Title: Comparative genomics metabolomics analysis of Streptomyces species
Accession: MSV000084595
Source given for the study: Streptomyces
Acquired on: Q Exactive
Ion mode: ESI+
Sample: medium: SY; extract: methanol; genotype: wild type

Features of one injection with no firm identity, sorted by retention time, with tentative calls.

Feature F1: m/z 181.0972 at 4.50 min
Mz 70.0658 Int 13 = C4H8N+
Mz 82.0657 Int 10 = C5H8N+
Mz 84.0450 Int 9 = C4H6NO+
Mz 84.0813 Int 5 = C5H10N+
Mz 85.0290 Int 8 = C4H5O2+
Mz 95.0608 Int 6 = C5H7N2+
Mz 113.0236 Int 7
Mz 123.0919 Int 47 = C7H11N2+
Mz 124.0755 Int 4 = C7H10NO+
Mz 151.0866 Int 100 = C8H11N2O+
Mz 155.0812 Int 8 = C7H11N2O2+
Mz 165.0487 Int 8
Mz 165.1026 Int 14
Identity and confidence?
Tentative composition C9H13N2O2+. (p = 0.81)

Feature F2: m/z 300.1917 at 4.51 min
Mz 70.0658 Int 83 = C4H8N+
Mz 84.0813 Int 6 = C5H10N+
Mz 86.0970 Int 23 = C5H12N+
Mz 126.0915 Int 12 = C7H12NO+
Mz 154.0862 Int 11 = C8H12NO2+
Mz 168.0517 Int 10
Mz 183.1493 Int 7 = C10H19N2O+
Mz 187.1077 Int 100 = C8H15N2O3+
Mz 211.1441 Int 8 = C11H19N2O2+
Mz 300.1916 Int 16 = C14H26N3O4+ (precursor)
Annotation?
Likely formula C14H25N3O4 ([M+H]+, ion C14H26N3O4+). (p = 0.98).
Chance of each structure for C14H25N3O4 [M+H]+: Ile-Pro-Ala, CCC(C)C(N)C(=O)N1CCCC1C(=O)NC(C)C(=O)O 0.16; Leu-Pro-Ala, CC(C)CC(N)C(=O)N1CCCC1C(=O)NC(C)C(=O)O 0.11; something else 0.73

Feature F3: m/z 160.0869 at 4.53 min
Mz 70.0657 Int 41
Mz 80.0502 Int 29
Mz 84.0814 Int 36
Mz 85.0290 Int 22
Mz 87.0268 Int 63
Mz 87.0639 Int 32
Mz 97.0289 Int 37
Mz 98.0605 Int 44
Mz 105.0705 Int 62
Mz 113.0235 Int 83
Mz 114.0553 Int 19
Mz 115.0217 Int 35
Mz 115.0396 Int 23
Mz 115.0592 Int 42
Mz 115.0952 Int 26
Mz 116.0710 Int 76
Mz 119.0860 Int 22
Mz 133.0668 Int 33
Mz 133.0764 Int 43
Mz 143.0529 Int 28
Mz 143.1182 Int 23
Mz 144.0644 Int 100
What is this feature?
Precursor loses HCN to 133.0764. Small ions: 133.0764 C8H9N2+, 119.0860 C9H11+, 105.0705 C8H9+, 84.0814 C5H10N+, 70.0657 C4H8N+.

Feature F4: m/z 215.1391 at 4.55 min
Mz 70.0658 Int 44 = C4H8N+
Mz 72.0814 Int 55 = C4H10N+
Mz 74.0607 Int 5 = C3H8NO+
Mz 84.0813 Int 9 = C5H10N+
Mz 86.0970 Int 93 = C5H12N+
Mz 98.0605 Int 11 = C5H8NO+
Mz 102.0554 Int 33 = C4H8NO2+
Mz 112.1124 Int 30 = C7H14N+
Mz 114.0553 Int 5 = C5H8NO2+
Mz 116.0709 Int 100 = C5H10NO2+
Mz 126.0914 Int 4 = C7H12NO+
Mz 215.1390 Int 27 = C10H19N2O3+ (precursor)
What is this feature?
Likely formula C10H18N2O3 ([M+H]+, ion C10H19N2O3+). A better scan would help confirm this. (p = 0.83)

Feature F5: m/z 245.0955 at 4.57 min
Mz 70.0658 Int 100 = C4H8N+
Mz 82.0657 Int 5 = C5H8N+
Mz 86.0605 Int 7 = C4H8NO+
Mz 88.0398 Int 6 = C3H6NO2+
Mz 98.0604 Int 5 = C5H8NO+
Mz 112.0759 Int 28 = C6H10NO+
Mz 114.0552 Int 12 = C5H8NO2+
Mz 116.0708 Int 14 = C5H10NO2+
Mz 125.0710 Int 47 = C6H9N2O+
Mz 153.0658 Int 6 = C7H9N2O2+
Mz 153.1021 Int 11 = C8H13N2O+
Mz 181.0970 Int 93 = C9H13N2O2+
Mz 203.1025 Int 7
Mz 227.0842 Int 5
Mz 245.0951 Int 21 = C10H17N2O3S+ (precursor)
Best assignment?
Tentative composition C10H17N2O3S+. (p = 0.76)

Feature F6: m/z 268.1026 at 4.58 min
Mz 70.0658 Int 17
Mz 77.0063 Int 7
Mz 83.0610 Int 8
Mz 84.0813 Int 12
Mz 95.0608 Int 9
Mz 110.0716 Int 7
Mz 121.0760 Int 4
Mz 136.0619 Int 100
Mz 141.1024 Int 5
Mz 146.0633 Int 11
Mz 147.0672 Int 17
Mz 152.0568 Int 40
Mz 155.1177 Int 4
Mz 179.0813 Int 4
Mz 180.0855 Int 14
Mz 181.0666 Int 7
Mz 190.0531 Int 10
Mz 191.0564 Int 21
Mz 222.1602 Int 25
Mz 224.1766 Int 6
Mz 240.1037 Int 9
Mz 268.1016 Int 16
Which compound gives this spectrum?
Precursor loses C5H8O4 to 136.0619. Small ions: 141.1024 C7H13N2O+, 136.0619 C5H6N5+, 110.0716 C5H8N3+, 95.0608 C5H7N2+, 84.0813 C5H10N+, 83.0610 C4H7N2+.

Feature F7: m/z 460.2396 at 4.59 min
Mz 70.0658 Int 76 = C4H8N+
Mz 72.0814 Int 28 = C4H10N+
Mz 84.0449 Int 57 = C4H6NO+
Mz 86.0607 Int 30 = C4H8NO+
Mz 86.0970 Int 75 = C5H12N+
Mz 102.0554 Int 37 = C4H8NO2+
Mz 116.0709 Int 64 = C5H10NO2+
Mz 128.0706 Int 34 = C6H10NO2+
Mz 130.0502 Int 51 = C5H8NO3+
Mz 133.0610 Int 42 = C4H9N2O3+
Mz 147.0764 Int 63 = C5H11N2O3+
Mz 155.0816 Int 20 = C7H11N2O2+
Mz 156.0654 Int 24 = C7H10NO3+
Mz 173.0918 Int 29 = C7H13N2O3+
Mz 197.1036 Int 42 = C8H13N4O2+
Mz 201.0874 Int 30 = C8H13N2O4+
Mz 214.1297 Int 20 = C8H16N5O2+
Mz 217.1183 Int 28 = C9H17N2O4+
Mz 244.0928 Int 27 = C9H14N3O5+
Mz 260.1599 Int 34
Mz 345.1386 Int 21
Mz 460.2409 Int 100 = C19H34N5O8+ (precursor)
What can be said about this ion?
Tentative composition C19H34N5O8+. This spectrum alone may not be enough to confirm it. (p = 0.68)

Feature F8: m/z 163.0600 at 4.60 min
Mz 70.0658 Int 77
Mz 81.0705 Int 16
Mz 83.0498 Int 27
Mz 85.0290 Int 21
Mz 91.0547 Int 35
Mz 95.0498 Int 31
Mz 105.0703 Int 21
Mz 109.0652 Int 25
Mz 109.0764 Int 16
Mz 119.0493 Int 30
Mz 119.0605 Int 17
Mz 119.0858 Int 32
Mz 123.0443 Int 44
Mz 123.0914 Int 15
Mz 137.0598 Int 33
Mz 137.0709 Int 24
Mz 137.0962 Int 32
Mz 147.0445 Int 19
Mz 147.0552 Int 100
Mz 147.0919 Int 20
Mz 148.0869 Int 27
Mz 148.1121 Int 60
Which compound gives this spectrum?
Small ions: 119.0605 C7H7N2+, 109.0652 C7H9O+, 105.0703 C8H9+, 91.0547 C7H7+, 85.0290 C4H5O2+, 83.0498 C5H7O+.

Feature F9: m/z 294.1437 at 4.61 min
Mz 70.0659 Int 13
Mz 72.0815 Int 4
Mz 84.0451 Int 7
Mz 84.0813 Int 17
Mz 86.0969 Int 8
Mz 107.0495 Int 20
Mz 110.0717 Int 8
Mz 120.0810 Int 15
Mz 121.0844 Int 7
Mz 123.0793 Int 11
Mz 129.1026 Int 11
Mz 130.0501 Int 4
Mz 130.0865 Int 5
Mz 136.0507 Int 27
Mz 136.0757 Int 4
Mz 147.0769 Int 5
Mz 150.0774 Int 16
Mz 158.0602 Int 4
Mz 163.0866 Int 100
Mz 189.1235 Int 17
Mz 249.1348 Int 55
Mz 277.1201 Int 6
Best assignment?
Small ions: 163.0866 C9H11N2O+, 150.0774 C6H8N5+, 147.0769 C5H11N2O3+, 129.1026 C6H13N2O+, 120.0810 C8H10N+, 110.0717 C5H8N3+, 107.0495 C7H7O+, 86.0969 C5H12N+, 84.0813 C5H10N+.

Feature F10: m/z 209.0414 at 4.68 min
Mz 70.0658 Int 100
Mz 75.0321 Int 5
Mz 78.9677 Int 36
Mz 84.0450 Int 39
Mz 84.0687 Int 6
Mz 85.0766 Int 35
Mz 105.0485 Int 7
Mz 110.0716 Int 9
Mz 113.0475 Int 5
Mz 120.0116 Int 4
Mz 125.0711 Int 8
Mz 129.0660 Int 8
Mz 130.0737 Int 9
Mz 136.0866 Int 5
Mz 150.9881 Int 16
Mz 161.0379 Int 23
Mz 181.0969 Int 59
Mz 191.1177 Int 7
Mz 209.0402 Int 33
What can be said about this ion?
Precursor loses CH4S to 161.0379.

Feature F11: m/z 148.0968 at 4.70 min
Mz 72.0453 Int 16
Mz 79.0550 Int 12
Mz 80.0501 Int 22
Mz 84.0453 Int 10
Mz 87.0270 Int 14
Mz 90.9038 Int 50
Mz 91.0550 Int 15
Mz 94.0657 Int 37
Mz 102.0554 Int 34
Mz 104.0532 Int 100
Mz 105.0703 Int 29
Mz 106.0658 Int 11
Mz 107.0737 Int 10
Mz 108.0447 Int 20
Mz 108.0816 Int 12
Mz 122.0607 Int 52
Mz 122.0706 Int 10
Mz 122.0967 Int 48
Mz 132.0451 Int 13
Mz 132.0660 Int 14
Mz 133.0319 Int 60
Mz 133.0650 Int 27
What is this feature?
The ion is C6H14NO3+. Much of the strong signal is not assigned to this ion.

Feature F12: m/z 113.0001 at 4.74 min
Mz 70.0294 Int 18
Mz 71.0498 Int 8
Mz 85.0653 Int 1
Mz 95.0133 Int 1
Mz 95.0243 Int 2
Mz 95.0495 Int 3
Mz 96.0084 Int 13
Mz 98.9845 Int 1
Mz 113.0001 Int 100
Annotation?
Tentative composition CH6O4P+. A better scan would help confirm this.

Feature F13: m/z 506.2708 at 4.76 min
Mz 70.0658 Int 5 = C4H8N+
Mz 72.0815 Int 100 = C4H10N+
Mz 86.0970 Int 15 = C5H12N+
Mz 116.0710 Int 5 = C5H10NO2+
Mz 132.1021 Int 10 = C6H14NO2+
Mz 138.0550 Int 4 = C7H8NO2+
Mz 150.0914 Int 8 = C9H12NO+
Mz 185.1653 Int 4 = C10H21N2O+
Mz 216.1231 Int 5 = C10H18NO4+
Mz 231.1703 Int 59 = C11H23N2O3+
Mz 262.1160 Int 5
Mz 279.1340 Int 8
Mz 307.1293 Int 8
Mz 422.1920 Int 10 = C20H28N3O7+
What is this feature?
Likely formula C22H39N3O10 ([M+H]+, ion C22H40N3O10+). (p = 0.84)

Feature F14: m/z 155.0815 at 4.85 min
Mz 70.0658 Int 24 = C4H8N+
Mz 71.0498 Int 3 = C4H7O+
Mz 81.0341 Int 3 = C5H5O+
Mz 81.0704 Int 3 = C6H9+
Mz 82.0657 Int 10 = C5H8N+
Mz 84.0814 Int 3 = C5H10N+
Mz 85.0402 Int 3 = C3H5N2O+
Mz 91.0547 Int 3
Mz 95.0496 Int 2 = C6H7O+
Mz 98.0605 Int 2 = C5H8NO+
Mz 98.9846 Int 4
Mz 99.0193 Int 3 = C3H3N2O2+
Mz 99.0445 Int 2 = C5H7O2+
Mz 99.0921 Int 7 = C5H11N2+
Mz 109.0288 Int 2 = C6H5O2+
Mz 109.0652 Int 4
Mz 109.0764 Int 2 = C6H9N2+
Mz 125.0712 Int 2 = C6H9N2O+
Mz 127.0867 Int 21 = C6H11N2O+
Mz 137.0345 Int 3
Mz 137.0710 Int 8 = C7H9N2O+
Mz 155.0814 Int 100 = C7H11N2O2+ (precursor)
Best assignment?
Likely Cyclo-prolylglycine, O=C1NCC(=O)N2CCCC12 or a close isomer (C7H10N2O2, [M+H]+). (p = 0.75).
Chance of each structure for C7H10N2O2 [M+H]+: Cyclo-prolylglycine, O=C1NCC(=O)N2CCCC12 0.47; 3-propylidenepiperazine-2,5-dione, CCC=C1NC(=O)CNC1=O 0.04; something else 0.49

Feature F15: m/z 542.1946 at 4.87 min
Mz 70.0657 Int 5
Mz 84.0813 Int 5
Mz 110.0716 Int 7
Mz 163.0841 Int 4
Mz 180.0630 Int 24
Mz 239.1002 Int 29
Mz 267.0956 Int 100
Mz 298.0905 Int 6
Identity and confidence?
Small ions: 110.0716 C5H8N3+, 70.0657 C4H8N+.

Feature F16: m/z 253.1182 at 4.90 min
Mz 70.0658 Int 24 = C4H8N+
Mz 84.0450 Int 14 = C4H6NO+
Mz 84.0814 Int 10 = C5H10N+
Mz 110.0716 Int 6
Mz 120.0810 Int 64 = C8H10N+
Mz 121.0844 Int 100
Mz 125.0600 Int 9 = C7H9O2+
Mz 129.1023 Int 7 = C6H13N2O+
Mz 149.0598 Int 30 = C9H9O2+
Mz 153.0547 Int 39 = C8H9O3+
Mz 153.1023 Int 9 = C8H13N2O+
Mz 162.0913 Int 17 = C10H12NO+
Mz 165.1024 Int 12 = C9H13N2O+
Mz 166.0862 Int 37 = C9H12NO2+
Mz 167.0898 Int 94
Mz 167.1179 Int 13 = C9H15N2O+
Mz 194.1287 Int 11
Mz 195.0649 Int 24 = C10H11O4+
Mz 195.1128 Int 59 = C10H15N2O2+
Mz 208.1156 Int 27
Mz 208.1450 Int 6
Mz 236.1101 Int 8
Annotation?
Likely formula C12H16N2O4 ([M+H]+, ion C12H17N2O4+). (p = 0.86)

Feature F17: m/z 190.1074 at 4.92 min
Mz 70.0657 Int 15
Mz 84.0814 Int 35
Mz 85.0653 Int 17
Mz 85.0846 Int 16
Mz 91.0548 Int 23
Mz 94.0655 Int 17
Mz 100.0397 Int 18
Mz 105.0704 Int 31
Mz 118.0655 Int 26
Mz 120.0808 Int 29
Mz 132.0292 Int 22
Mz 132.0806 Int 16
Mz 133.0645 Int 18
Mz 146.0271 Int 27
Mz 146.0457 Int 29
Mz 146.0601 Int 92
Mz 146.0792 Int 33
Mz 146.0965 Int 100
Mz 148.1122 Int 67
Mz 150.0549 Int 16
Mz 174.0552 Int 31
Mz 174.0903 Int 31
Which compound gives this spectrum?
Tentative composition C8H16NO4+. Much of the strong signal is not assigned to this ion.

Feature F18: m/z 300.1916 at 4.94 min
Mz 70.0658 Int 81 = C4H8N+
Mz 86.0970 Int 22 = C5H12N+
Mz 183.1493 Int 6 = C10H19N2O+
Mz 187.1077 Int 100 = C8H15N2O3+
Mz 211.1440 Int 8 = C11H19N2O2+
Mz 300.1916 Int 13 = C14H26N3O4+ (precursor)
Identity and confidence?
Likely formula C14H25N3O4 ([M+H]+, ion C14H26N3O4+). (p = 1.00).
Chance of each structure for C14H25N3O4 [M+H]+: Ile-Pro-Ala, CCC(C)C(N)C(=O)N1CCCC1C(=O)NC(C)C(=O)O 0.16; Leu-Pro-Ala, CC(C)CC(N)C(=O)N1CCCC1C(=O)NC(C)C(=O)O 0.11; something else 0.73

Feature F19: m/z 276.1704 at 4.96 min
Mz 84.0449 Int 7 = C4H6NO+
Mz 96.0448 Int 11 = C5H6NO+
Mz 98.0604 Int 8 = C5H8NO+
Mz 109.0286 Int 4 = C6H5O2+
Mz 126.0550 Int 20 = C6H8NO2+
Mz 138.0549 Int 100 = C7H8NO2+
Mz 144.0654 Int 22
Mz 168.0654 Int 15
Mz 186.0760 Int 12
Mz 259.1438 Int 8 = C15H19N2O2+
Mz 276.1703 Int 6 = C15H22N3O2+ (precursor)
What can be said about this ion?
Tentative composition C15H22N3O2+. This spectrum alone may not be enough to confirm it. (p = 0.79).
Chance of each structure for C15H21N3O2 [M+H]+: 3-(4-aminobutyl)-6-benzylpiperazine-2,5-dione, NCCCCC1NC(=O)C(Cc2ccccc2)NC1=O 0.28; something else 0.72

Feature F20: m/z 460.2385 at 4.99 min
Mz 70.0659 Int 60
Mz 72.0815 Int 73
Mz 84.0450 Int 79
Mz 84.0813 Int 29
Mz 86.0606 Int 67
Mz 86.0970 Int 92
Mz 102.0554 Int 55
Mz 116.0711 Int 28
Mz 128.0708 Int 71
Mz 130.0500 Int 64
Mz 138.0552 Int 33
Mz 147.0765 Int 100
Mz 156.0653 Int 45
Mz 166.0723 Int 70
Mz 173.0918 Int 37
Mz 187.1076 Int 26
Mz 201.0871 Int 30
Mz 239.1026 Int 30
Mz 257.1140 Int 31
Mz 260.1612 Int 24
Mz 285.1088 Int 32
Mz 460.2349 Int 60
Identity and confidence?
Small ions: 166.0723 C6H8N5O+, 147.0765 C5H11N2O3+, 138.0552 C7H8NO2+, 130.0500 C5H8NO3+, 128.0708 C6H10NO2+, 116.0711 C5H10NO2+, 102.0554 C4H8NO2+, 86.0970 C5H12N+, 86.0606 C4H8NO+, 84.0813 C5H10N+, 84.0450 C4H6NO+.

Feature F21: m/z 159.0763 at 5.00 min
Mz 70.0658 Int 8 = C4H8N+
Mz 71.0498 Int 10 = C4H7O+
Mz 71.0692 Int 9
Mz 79.0549 Int 5
Mz 81.0705 Int 14
Mz 83.0862 Int 5
Mz 86.0606 Int 100 = C4H8NO+
Mz 87.0447 Int 6 = C4H7O2+
Mz 97.1017 Int 7
Mz 107.0860 Int 6
Mz 114.0553 Int 39 = C5H8NO2+
Mz 114.0746 Int 8
Mz 114.0916 Int 16
Mz 114.1280 Int 12
Mz 118.0654 Int 7
Mz 124.0395 Int 5 = C6H6NO2+
Mz 124.0759 Int 8
Mz 130.1228 Int 15
Mz 132.0809 Int 9
Mz 142.0499 Int 16 = C6H8NO3+
Mz 142.0863 Int 5
Mz 142.1227 Int 31
What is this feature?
Likely formula C6H10N2O3 ([M+H]+, ion C6H11N2O3+). (p = 0.78).
Chance of each structure for C6H10N2O3 [M+H]+: oxiracetam, NC(=O)CN1CC(O)CC1=O 0.17; something else 0.83

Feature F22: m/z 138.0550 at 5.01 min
Mz 70.0658 Int 89
Mz 80.0501 Int 18 = C5H6N+
Mz 81.0342 Int 7 = C5H5O+
Mz 81.0454 Int 7
Mz 81.0706 Int 5
Mz 84.0451 Int 11 = C4H6NO+
Mz 84.0814 Int 12
Mz 94.0656 Int 49 = C6H8N+
Mz 95.0496 Int 7 = C6H7O+
Mz 95.0860 Int 15
Mz 96.0448 Int 8 = C5H6NO+
Mz 97.0720 Int 5
Mz 98.0605 Int 19
Mz 112.0397 Int 14 = C5H6NO2+
Mz 112.0478 Int 8
Mz 112.0760 Int 100
Mz 116.9657 Int 6
Mz 122.0603 Int 39
Mz 138.0550 Int 20 = C7H8NO2+ (precursor)
Identity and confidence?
The ion is C7H8NO2+. (p = 0.93)
